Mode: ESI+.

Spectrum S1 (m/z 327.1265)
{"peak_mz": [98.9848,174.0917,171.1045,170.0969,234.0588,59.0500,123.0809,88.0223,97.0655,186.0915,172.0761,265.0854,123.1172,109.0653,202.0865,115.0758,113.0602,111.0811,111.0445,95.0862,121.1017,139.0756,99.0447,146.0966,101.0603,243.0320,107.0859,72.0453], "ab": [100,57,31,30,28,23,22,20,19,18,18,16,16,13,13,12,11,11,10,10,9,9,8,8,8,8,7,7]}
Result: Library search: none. Formula: undetermined. Small ions: 146.0966 C10H12N+, 123.1172 C9H15+, 123.0809 C8H11O+, 121.1017 C9H13+, 115.0758 C6H11O2+, 113.0602 C6H9O2+, 111.0811 C7H11O+, 111.0445 C6H7O2+, 109.0653 C7H9O+, 107.0859 C8H11+, 101.0603 C5H9O2+, 99.0447 C5H7O2+, 97.0655 C6H9O+, 95.0862 C7H11+, 72.0453 C3H6NO+, 59.0500 C3H7O+. RT 648 s.

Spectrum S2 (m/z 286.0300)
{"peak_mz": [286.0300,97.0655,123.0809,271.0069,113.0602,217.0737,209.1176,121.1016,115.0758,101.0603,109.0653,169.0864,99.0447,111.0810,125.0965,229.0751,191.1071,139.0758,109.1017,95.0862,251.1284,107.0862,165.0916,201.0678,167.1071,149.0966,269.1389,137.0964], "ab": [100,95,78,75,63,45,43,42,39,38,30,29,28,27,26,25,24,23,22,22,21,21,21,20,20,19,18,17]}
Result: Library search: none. Tentative formulas, best first: C12H13ClNO3S+ 0.20. RT 649 s.

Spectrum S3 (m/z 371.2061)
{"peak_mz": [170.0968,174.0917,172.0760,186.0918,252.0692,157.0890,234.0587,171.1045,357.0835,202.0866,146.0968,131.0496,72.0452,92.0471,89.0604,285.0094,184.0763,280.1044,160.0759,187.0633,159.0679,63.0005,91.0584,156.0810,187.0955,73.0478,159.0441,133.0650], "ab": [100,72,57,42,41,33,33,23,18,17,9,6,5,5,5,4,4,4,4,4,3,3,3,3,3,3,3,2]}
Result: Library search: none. Formula: undetermined. Small ions: 146.0968 C10H12N+, 72.0452 C3H6NO+. RT 647 s.

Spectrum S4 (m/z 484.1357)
{"peak_mz": [250.0774,331.0422,171.1045,174.0917,484.1364,218.0511,186.0919,185.1076,170.0968,171.0917,469.1131,249.0695,233.0744,341.1900,234.0595,202.0867,313.0325,186.1159,295.1346,88.0222,123.0810,89.0604,281.1205,157.0888,332.0435,146.0966,251.0835,72.0452], "ab": [100,71,55,47,47,36,35,30,29,24,24,19,15,13,12,12,11,9,9,8,8,8,8,8,7,7,6,6], "ion": ["C12H14N2O2S+•","","","","C24H26N3O4S2+ precursor","C11H10N2OS+•","C12H12NO+","C12H13N2+","","","C23H23N3O4S2+•","C12H13N2O2S+","","C23H23N3+•","C12H12NO2S+","C12H12NO2+","C12H13N2O4S2+","","C19H19O3+","C3H6NS+","C8H11O+","","","","","C10H12N+","","C3H6NO+"]}
Result: Tentatively CN(C)c1cccc2c(S(=O)(=O)NS(=O)(=O)c3cccc4c(N(C)C)cccc34)cccc12 (C24H25N3O4S2, [M+H]+). (p = 0.56). RT 647 s.
Candidates for C24H25N3O4S2 [M+H]+, with the chance of each: CN(C)c1cccc2c(S(=O)(=O)NS(=O)(=O)c3cccc4c(N(C)C)cccc34)cccc12 (56%); other (44%)

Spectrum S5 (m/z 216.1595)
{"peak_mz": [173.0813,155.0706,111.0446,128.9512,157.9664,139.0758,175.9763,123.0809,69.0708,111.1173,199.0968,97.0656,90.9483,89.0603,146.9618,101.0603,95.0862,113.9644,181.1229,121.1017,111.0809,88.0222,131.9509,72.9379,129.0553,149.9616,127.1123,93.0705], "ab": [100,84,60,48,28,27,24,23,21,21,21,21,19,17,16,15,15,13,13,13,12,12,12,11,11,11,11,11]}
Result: C11H22NO3+; most likely C11H18O3 as [M+NH4]+. No structure assigned. Some main peaks are unassigned, so the spectrum may be mixed. RT 647 s.

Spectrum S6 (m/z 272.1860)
{"peak_mz": [167.9940,123.0809,97.0654,254.0306,239.0524,151.0757,167.1070,111.0446,101.0604,95.0862,207.0625,115.0759,121.1016,137.0964,195.1021,111.0810,179.1069,109.0653,99.0447,113.0602,109.1018,237.1127,255.1225,90.9483,177.0914,209.1179,219.1023,141.0913], "ab": [100,87,62,62,52,50,45,42,41,37,34,31,31,30,29,28,27,26,25,25,24,21,21,21,20,20,20,19], "ion": ["","C8H11O+","C6H9O+","","","","C10H15O2+","C6H7O2+","C5H9O2+","C7H11+","","C6H11O2+","C9H13+","C9H13O+","C11H15O3+","C7H11O+","C11H15O2+","C7H9O+","C5H7O2+","C6H9O2+","C8H13+","","","","C11H13O2+","C12H17O3+","","C8H13O2+"]}
Result: Tentative composition C14H26NO4+. The call may need more than this one scan. (p = 0.58). RT 649 s.

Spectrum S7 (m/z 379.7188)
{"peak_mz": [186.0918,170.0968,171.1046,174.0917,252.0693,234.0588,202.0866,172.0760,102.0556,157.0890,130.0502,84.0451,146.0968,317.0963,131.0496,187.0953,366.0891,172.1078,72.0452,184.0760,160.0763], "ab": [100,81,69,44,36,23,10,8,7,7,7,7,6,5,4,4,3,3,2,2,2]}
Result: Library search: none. Formula: undetermined. Small ions: 146.0968 C10H12N+, 130.0502 C5H8NO3+, 102.0556 C4H8NO2+, 84.0451 C4H6NO+. RT 648 s.

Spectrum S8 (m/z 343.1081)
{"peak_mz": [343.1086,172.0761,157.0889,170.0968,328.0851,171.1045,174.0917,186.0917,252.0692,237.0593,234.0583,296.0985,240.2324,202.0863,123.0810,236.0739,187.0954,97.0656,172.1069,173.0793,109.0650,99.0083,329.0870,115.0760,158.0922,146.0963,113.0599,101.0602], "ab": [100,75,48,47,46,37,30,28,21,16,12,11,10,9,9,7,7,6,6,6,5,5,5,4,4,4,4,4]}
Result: Reads as calcium adduct ion (CaC15H22NO4Na+). (p = 0.51). RT 647 s.

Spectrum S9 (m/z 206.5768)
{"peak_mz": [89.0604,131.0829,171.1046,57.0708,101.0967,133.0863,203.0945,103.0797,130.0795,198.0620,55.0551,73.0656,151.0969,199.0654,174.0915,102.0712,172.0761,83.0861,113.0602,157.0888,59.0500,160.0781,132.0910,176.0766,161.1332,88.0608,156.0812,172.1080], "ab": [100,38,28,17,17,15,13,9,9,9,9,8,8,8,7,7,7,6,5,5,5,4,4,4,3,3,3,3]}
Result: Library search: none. Formula: undetermined. RT 649 s.

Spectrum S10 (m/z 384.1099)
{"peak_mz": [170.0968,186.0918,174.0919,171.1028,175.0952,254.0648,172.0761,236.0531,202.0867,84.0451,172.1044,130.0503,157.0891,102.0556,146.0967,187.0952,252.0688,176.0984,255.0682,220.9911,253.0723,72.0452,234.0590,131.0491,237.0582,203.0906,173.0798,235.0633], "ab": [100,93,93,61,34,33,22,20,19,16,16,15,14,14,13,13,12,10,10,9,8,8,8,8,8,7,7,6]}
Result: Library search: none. Formula: undetermined. Precursor loses C5H8O4 to 252.0688. Small ions: 146.0967 C10H12N+, 130.0503 C5H8NO3+, 102.0556 C4H8NO2+, 84.0451 C4H6NO+, 72.0452 C3H6NO+. Commonly read as 84.0451 (glutamate or glutamine fragment), though other structures fit. RT 646 s.

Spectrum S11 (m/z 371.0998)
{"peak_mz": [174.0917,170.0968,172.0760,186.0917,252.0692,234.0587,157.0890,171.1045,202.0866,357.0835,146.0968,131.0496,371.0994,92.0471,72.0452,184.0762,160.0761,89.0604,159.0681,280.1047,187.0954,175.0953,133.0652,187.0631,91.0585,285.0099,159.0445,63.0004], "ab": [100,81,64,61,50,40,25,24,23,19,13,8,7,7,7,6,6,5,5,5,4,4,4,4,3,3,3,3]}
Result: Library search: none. Formula: undetermined. Small ions: 146.0968 C10H12N+, 72.0452 C3H6NO+. RT 648 s.

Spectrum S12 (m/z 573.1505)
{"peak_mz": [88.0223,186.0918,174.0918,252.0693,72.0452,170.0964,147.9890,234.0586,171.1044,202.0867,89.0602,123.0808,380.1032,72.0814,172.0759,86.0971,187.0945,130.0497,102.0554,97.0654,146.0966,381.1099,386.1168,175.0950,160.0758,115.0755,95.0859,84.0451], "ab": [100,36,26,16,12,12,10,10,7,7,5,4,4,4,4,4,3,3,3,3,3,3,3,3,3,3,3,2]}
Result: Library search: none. Formula: undetermined. Small ions: 89.0602 C4H9O2+, 72.0452 C3H6NO+. RT 648 s.

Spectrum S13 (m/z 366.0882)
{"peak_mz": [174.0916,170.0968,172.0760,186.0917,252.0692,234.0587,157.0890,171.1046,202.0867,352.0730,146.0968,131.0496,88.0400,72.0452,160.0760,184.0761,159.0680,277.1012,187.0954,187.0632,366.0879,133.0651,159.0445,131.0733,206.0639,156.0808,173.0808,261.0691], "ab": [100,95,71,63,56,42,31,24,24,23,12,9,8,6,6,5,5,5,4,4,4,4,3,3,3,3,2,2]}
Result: Reads as calcium adduct ion (CaC10H22N4O6S+). (p = 0.55). RT 648 s.

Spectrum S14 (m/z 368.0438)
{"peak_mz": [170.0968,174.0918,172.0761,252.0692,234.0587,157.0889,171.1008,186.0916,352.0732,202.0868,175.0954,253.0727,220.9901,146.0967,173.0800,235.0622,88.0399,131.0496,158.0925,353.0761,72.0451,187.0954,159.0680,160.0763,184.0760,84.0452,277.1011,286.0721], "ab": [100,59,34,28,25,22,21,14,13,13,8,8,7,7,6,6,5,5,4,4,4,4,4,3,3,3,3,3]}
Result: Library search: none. Tentative formulas, best first: C15H14NO8S+ 0.54. Assuming C15H14NO8S+: fragments: 252.0692 C12H14NO3S+, 234.0587 C12H12NO2S+, 202.0868 C12H12NO2+, 186.0916 C12H12NO+, 172.0761 C11H10NO+, 131.0496 C9H7O+, 88.0399 C3H6NO2+. RT 646 s.

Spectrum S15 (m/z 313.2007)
{"peak_mz": [88.0223,123.0809,97.0655,174.0553,99.0447,101.0604,95.0863,137.0965,296.1006,139.0757,121.1016,109.0654,122.0097,91.0549,179.1070,113.0602,130.1594,172.0762,69.0456,111.0810,109.1017,115.0760,169.0865,107.0861,111.0446,125.0602,313.2047,223.0780], "ab": [100,71,56,43,40,28,27,24,23,23,22,22,20,19,19,18,18,18,17,17,16,16,14,13,13,12,12,12], "ion": ["","C8H11O+","C6H9O+","","C5H7O2+","C5H9O2+","C7H11+","C9H13O+","","C8H11O2+","C9H13+","C7H9O+","","C7H7+","C11H15O2+","C6H9O2+","","","","C7H11O+","C8H13+","C6H11O2+","C9H13O3+","C8H11+","C6H7O2+","C7H9O2+","C17H29O5+ precursor",""]}
Result: Tentative composition C17H29O5+. The call may need more than this one scan. (p = 0.64). RT 647 s.

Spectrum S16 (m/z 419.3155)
{"peak_mz": [149.0237,71.0863,57.0708,85.1019,97.0655,123.0809,95.0861,115.0759,109.0654,99.0447,109.1019,186.0920,101.0604,171.1039,111.0810,169.0868,107.0861,174.0919,81.0704,113.0602,137.0961,172.9903,121.1017,139.0756,88.0221,72.0452,150.0270,172.1078], "ab": [100,70,41,40,23,19,13,12,11,9,9,9,9,9,9,8,7,7,7,7,6,6,5,5,5,5,5,5], "ion": ["C8H5O3+","C5H11+","C4H9+","C6H13+","C6H9O+","C8H11O+","C7H11+","C6H11O2+","C7H9O+","C5H7O2+","C8H13+","","C5H9O2+","","C7H11O+","C9H13O3+","C8H11+","","C6H9+","C6H9O2+","C9H13O+","","C9H13+","C8H11O2+","","","",""]}
Result: Tentative composition C26H43O4+. The call may need more than this one scan. (p = 0.61). RT 649 s.

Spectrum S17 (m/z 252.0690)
{"peak_mz": [252.0692,237.0456,171.1046,236.0619,123.0810,161.9976,170.0971,195.1017,238.0479,174.0917,175.1120,125.0601,163.1103,193.1228,193.0864,205.1219,59.0494,163.9767,109.0652,97.0656,111.0447,149.0965,121.1017,111.0813,233.1157,135.0810,137.0964,177.0915], "ab": [100,32,7,5,4,3,3,2,2,2,2,2,2,2,2,2,2,2,1,1,1,1,1,1,1,1,1,1], "ion": ["C12H14NO3S+ precursor","C11H11NO3S+•","","","C8H11O+","","","","","","","C7H9O2+","","","C11H13O3+","","C3H7O+","","C7H9O+","C6H9O+","C6H7O2+","C10H13O+","C9H13+","","","","",""]}
Result: [M+H]+ of C12H13NO3S; a weak lead is Dansyl acid, CN(C)c1cccc2c(S(=O)(=O)O)cccc12 or something close to it. (p = 0.50). RT 647 s.
Candidates for C12H13NO3S [M+H]+, with the chance of each: Dansyl acid, CN(C)c1cccc2c(S(=O)(=O)O)cccc12 (8%); 5-(dimethylamino)-2-naphthalenesulfonic acid, CN(C)c1cccc2cc(S(=O)(=O)O)ccc12 (4%); other (88%)

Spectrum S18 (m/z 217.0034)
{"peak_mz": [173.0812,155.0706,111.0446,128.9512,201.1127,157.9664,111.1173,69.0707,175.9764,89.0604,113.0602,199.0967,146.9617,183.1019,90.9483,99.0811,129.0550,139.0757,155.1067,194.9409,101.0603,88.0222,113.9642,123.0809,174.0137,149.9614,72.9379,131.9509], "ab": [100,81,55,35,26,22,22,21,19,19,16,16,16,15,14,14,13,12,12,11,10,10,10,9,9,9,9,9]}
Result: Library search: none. Formula: undetermined. RT 649 s.

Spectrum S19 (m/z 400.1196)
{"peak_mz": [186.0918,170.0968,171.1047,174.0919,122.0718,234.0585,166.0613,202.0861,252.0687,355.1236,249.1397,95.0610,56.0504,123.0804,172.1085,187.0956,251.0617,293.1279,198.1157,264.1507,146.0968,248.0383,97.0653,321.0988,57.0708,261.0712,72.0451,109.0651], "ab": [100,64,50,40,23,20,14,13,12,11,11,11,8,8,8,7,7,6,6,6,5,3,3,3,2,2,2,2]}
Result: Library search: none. Formula: undetermined. Small ions: 166.0613 C7H8N3O2+, 146.0968 C10H12N+, 122.0718 C6H8N3+, 95.0610 C5H7N2+, 56.0504 C3H6N+. RT 647 s.

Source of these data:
Source given for the study: environmental samples
Study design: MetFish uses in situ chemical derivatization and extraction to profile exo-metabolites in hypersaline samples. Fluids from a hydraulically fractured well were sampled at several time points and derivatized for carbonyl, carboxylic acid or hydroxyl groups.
Material: fracking fluid
Method: amino acid targeted analysis
Dataset: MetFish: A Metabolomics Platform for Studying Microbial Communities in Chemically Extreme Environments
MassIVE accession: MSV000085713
